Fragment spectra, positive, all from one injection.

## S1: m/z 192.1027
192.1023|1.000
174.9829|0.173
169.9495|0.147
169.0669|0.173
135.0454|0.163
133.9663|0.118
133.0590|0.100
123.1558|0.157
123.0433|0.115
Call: Ion formula probably C11H14NO2+. A better scan would help confirm this. Retention time: 2.5 min.

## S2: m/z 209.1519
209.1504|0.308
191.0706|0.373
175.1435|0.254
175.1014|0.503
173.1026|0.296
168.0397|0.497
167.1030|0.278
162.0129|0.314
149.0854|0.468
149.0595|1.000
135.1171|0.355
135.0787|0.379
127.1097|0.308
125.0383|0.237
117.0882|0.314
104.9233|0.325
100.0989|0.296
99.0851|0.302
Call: Ion formula probably C13H21O2+. This spectrum alone may not be enough to confirm it. Some main peaks are unassigned, so the spectrum may be mixed. Retention time: 1.3 min.

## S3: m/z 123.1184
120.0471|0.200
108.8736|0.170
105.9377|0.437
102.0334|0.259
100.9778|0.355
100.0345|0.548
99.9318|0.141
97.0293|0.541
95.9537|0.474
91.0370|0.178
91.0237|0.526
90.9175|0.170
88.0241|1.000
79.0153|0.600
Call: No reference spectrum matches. No formula scored well. Retention time: 3.1 min.

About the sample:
Species named by the depositors: Homo sapiens
Instrument: maXis
Preparation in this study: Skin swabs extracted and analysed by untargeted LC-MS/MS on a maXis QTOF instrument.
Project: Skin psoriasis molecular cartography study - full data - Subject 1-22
